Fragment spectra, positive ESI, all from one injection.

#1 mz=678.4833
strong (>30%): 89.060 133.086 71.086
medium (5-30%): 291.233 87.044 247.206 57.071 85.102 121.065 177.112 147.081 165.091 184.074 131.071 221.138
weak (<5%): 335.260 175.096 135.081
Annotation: Tentatively CC(C)CCCCCCc1ccc(OCCOCCOCCOCCOCCOCCOCCOCCOCCOCCO)cc1 or a related isomer (C35H64O11, [M+NH4]+). Likely class: Phenol ethers. (p = 0.52). Observed at 9.4 min.
Possible structures for C35H64O11 [M+NH4]+ (probability): CCCCCCCCCc1ccc(OCCOCCOCCOCCOCCOCCOCCOCCOCCOCCO)cc1 (29%) | CCCCCCC(C)(C)c1ccc(OCCOCCOCCOCCOCCOCCOCCOCCOCCOCCO)cc1 (14%) | CC(C)C(C)CC(C)(C)c1ccc(OCCOCCOCCOCCOCCOCCOCCOCCOCCOCCO)cc1 (6%) | CC(C)CCCCCCc1ccc(OCCOCCOCCOCCOCCOCCOCCOCCOCCOCCO)cc1 (3%) | not listed (48%)

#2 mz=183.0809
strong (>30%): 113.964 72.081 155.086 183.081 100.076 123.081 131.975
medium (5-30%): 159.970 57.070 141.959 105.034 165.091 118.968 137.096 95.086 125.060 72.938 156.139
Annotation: Neutral losses: CO to 155.086, C6H6 to 105.034. Tentative composition C13H11O+. The call may need more than this one scan. Some main peaks are unassigned, so the spectrum may be mixed. Observed at 4.7 min.

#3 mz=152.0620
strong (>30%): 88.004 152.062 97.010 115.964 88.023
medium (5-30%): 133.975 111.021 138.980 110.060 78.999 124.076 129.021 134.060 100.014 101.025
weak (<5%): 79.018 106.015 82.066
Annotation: No confident formula. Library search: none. Observed at 4.7 min.

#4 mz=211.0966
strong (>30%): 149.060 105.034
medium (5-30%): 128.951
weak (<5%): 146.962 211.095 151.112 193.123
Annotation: Fragment formulas: 149.060 C9H9O2+, 105.034 C7H5O+. [M+H]+ of C11H14O4, probably 2-(2-Hydroxyethoxy)ethyl benzoate, O=C(OCCOCCO)c1ccccc1. Likely class: Benzene and substituted derivatives. (p = 0.74). Observed at 3.6 min.
Possible structures for C11H14O4 [M+H]+ (probability): 2-(2-Hydroxyethoxy)ethyl benzoate, O=C(OCCOCCO)c1ccccc1 (74%) | not listed (26%)

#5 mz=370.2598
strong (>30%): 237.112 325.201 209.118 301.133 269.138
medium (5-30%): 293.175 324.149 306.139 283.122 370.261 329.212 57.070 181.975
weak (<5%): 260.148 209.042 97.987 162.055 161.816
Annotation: Neutral losses: C2H7N to 325.201. Tentative composition C20H36NO5+. The call may need more than this one scan. Some main peaks are unassigned, so the spectrum may be mixed. Observed at 8.5 min.

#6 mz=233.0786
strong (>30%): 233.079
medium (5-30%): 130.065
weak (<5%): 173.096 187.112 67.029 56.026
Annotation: No confident formula. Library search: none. Observed at 2.7 min.

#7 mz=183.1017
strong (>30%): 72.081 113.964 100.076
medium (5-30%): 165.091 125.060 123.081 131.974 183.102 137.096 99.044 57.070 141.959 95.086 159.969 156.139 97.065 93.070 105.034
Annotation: Neutral losses: H2O to 165.091, CH2O2 to 137.096, C2H4O2 to 123.081. Peaks explained: 165.091 C10H13O2+, 125.060 C7H9O2+, 123.081 C8H11O+. C10H15O3+; most likely C10H14O3 as [M+H]+. No structure assigned. Some main peaks are unassigned, so the spectrum may be mixed. Observed at 1.0 min.

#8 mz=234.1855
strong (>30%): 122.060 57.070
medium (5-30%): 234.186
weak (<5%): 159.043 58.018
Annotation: Fragment formulas: 122.060 C7H8NO+, 57.070 C4H9+. C15H24NO+; most likely C15H23NO as [M+H]+. No structure assigned. (p = 0.90). Observed at 8.8 min.

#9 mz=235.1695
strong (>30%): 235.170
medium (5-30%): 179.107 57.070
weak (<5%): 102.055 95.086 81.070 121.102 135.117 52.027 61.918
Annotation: Neutral losses: C4H8 to 179.107. [M+H]+ of C15H22O2, probably 3,5-Ditert-butyl-4-hydroxybenzaldehyde, CC(C)(C)c1cc(C=O)cc(C(C)(C)C)c1O. (p = 0.87). Observed at 9.0 min.
Possible structures for C15H22O2 [M+H]+ (probability): 3,5-Ditert-butyl-4-hydroxybenzaldehyde, CC(C)(C)c1cc(C=O)cc(C(C)(C)C)c1O (87%) | 3,5-Di-tert-butylsalicylaldehyde, CC(C)(C)c1cc(C=O)c(O)c(C(C)(C)C)c1 (6%) | not listed (7%)

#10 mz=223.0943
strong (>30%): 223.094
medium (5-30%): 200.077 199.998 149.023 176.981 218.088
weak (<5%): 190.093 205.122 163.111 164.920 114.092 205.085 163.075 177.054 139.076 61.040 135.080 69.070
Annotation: Tentative composition C10H16NaO4+. The call may need more than this one scan. Observed at 0.8 min.

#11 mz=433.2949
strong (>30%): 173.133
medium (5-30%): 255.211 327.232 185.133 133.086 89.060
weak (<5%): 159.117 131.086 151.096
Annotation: Tentatively CC(C)c1ccc2c(c1)CCC1C(C)(C(=O)OCCOCCOCCO)CCCC21C (C26H40O5, [M+H]+). Likely class: Prenol lipids. (p = 0.68). Observed at 9.5 min.
Possible structures for C26H40O5 [M+H]+ (probability): CC(C)c1ccc2c(c1)CCC1C(C)(C(=O)OCCOCCOCCO)CCCC21C (68%) | not listed (32%)

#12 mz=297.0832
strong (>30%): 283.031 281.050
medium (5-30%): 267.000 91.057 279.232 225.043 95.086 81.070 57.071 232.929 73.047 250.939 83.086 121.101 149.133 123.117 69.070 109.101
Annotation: Likely metal adduct ion. A better scan would help confirm this. (p = 0.78). Observed at 8.3 min.

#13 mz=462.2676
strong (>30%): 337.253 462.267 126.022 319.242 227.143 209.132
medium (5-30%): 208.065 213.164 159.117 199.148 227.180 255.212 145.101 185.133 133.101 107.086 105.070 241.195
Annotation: Tentative composition C26H40NO4S+. (p = 0.64). Observed at 6.8 min.

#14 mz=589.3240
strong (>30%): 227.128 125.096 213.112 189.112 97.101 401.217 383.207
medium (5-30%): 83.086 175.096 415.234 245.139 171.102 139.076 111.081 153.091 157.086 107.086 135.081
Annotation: Fragments: 227.128 C12H19O4+, 125.096 C8H13O+. Tentative composition C29H49O12+. Observed at 7.9 min.

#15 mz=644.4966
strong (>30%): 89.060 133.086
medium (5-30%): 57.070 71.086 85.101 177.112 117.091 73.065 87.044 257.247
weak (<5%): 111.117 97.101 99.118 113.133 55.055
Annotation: Tentatively CCCCCCCCCCCCOCCOCCOCCOCCOCCOCCOCCOCCOCCOCCO or a related isomer (C32H66O11, [M+NH4]+). Likely class: Organooxygen compounds. (p = 0.54). Observed at 9.5 min.
Possible structures for C32H66O11 [M+NH4]+ (probability): CCCCCCCCCCCCOCCOCCOCCOCCOCCOCCOCCOCCOCCOCCO (54%) | not listed (46%)

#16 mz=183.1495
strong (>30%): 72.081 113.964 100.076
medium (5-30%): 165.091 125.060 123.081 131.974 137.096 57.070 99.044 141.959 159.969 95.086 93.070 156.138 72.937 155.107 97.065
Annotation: C10H19N2O+; most likely C10H18N2O as [M+H]+. No structure assigned. A better scan would help confirm this. (p = 0.88). Observed at 0.9 min.

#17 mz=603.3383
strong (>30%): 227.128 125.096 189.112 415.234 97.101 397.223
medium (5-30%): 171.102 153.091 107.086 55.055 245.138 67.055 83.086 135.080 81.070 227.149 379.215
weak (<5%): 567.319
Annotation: Tentative composition C30H51O12+. Observed at 8.3 min.

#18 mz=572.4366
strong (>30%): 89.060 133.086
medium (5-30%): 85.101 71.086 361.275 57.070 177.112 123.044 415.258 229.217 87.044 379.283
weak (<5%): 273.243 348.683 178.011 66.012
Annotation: Fragment formulas: 177.112 C8H17O4+, 133.086 C6H13O3+, 89.060 C4H9O2+, 85.101 C6H13+, 71.086 C5H11+, 57.070 C4H9+. Tentatively CCCCCCCCCCOCCOCCOCCOCCOCCOCCOCCOCCOCCO or a related isomer (C28H58O10, [M+NH4]+). Likely class: Organooxygen compounds. (p = 0.52). Observed at 8.8 min.
Possible structures for C28H58O10 [M+NH4]+ (probability): CCCCCCCCCCOCCOCCOCCOCCOCCOCCOCCOCCOCCO (52%) | CC(C)CCCCCCCOCCOCCOCCOCCOCCOCCOCCOCCOCCO (4%) | not listed (44%)

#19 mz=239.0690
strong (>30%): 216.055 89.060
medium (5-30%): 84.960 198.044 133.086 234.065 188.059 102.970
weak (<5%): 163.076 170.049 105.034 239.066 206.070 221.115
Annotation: Reads as calcium adduct ion (CaC9H15N2O3+). (p = 0.63). Observed at 0.9 min.

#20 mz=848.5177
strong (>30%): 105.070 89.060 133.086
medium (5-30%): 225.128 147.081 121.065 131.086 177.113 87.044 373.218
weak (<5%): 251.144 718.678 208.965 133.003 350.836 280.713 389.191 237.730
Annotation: Main product ions: 225.128 C16H17O+, 147.081 C10H11O+, 121.065 C8H9O+, 105.070 C8H9+. C46H74NO13+; most likely C46H70O13 as [M+NH4]+. No structure assigned. (p = 0.71). Observed at 9.3 min.
Possible structures for C46H70O13 [M+NH4]+ (probability): CC(OCCOCCOCCOCCOCCOCCOCCOCCOCCOCCOCCOCCOc1ccc(C(C)c2ccccc2)cc1)c1ccccc1 (in silico) (11%) | not listed (89%)

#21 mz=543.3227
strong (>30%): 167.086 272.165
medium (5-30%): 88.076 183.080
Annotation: Tentative composition C34H43N2O4+. Likely class: Benzene and substituted derivatives. (p = 0.69). Observed at 4.7 min.
Possible structures for C17H21NO2 [2M+H]+ (probability): Diphenhydramine-N-oxide, C[N+](C)([O-])CCOC(c1ccccc1)c1ccccc1 (30%) | not listed (70%)

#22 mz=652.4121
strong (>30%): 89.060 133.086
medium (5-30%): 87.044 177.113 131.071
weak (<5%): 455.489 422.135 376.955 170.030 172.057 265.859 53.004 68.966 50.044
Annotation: [M+NH4]+ of C28H58O15, probably HO-PEG14-OH, OCCOCCOCCOCCOCCOCCOCCOCCOCCOCCOCCOCCOCCOCCO. (p = 0.85). Observed at 4.2 min.
Possible structures for C28H58O15 [M+NH4]+ (probability): HO-PEG14-OH, OCCOCCOCCOCCOCCOCCOCCOCCOCCOCCOCCOCCOCCOCCO (85%) | not listed (15%)

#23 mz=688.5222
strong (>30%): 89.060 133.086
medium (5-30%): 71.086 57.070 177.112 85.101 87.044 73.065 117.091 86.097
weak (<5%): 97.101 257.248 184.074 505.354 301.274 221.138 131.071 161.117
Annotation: Tentatively CCCCCCCCCCCCOCCOCCOCCOCCOCCOCCOCCOCCOCCOCCOCCO or a related isomer (C34H70O12, [M+NH4]+). (p = 0.57). Observed at 9.5 min.
Possible structures for C34H70O12 [M+NH4]+ (probability): CCCCCCCCCCCCOCCOCCOCCOCCOCCOCCOCCOCCOCCOCCOCCO (57%) | not listed (43%)

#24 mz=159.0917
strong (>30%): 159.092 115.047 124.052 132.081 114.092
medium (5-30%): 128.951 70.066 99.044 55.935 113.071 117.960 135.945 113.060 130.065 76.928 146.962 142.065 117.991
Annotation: Neutral losses: NH3 to 142.065, HCN to 132.081. Tentative composition C10H11N2+. Observed at 0.8 min.

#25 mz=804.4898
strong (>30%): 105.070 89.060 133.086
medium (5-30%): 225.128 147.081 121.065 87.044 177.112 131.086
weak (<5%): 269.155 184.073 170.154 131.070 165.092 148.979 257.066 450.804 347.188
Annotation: C44H70NO12+; most likely C44H66O12 as [M+NH4]+. No structure assigned. (p = 0.71). Observed at 9.3 min.

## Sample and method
Species: Mus musculus
Acquired on: Q Exactive
Preparation in this study: Microflow LC on a Q Exactive.
Study design: Mouse samples were analysed by microflow LC-MS on a Q Exactive instrument.
Method: microflow LC, Q Exactive
Data set: 07192021 samples QE data
